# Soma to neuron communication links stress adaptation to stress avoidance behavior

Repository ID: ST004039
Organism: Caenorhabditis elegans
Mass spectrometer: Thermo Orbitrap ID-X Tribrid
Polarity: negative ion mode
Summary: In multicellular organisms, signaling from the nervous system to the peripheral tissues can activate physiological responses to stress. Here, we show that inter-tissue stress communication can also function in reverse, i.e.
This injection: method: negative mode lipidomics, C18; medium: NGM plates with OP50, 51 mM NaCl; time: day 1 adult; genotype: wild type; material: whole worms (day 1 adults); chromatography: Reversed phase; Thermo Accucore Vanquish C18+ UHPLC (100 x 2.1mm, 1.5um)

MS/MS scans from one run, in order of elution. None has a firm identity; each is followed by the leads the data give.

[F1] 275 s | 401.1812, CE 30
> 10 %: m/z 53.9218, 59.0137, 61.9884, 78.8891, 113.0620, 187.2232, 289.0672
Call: Composition C19H29O9-; not identified further. A better scan would help confirm this. The spectrum may be mixed.

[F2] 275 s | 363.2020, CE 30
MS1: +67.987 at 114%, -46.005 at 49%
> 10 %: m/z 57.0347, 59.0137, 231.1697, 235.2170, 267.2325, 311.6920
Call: Ion formula probably C17H31O8-. A better scan would help confirm this. Some main peaks are unassigned, so the spectrum may be mixed.

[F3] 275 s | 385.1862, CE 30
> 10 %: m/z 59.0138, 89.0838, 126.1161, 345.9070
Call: Ion formula probably C19H29O8-. A better scan would help confirm this. The spectrum may be mixed.
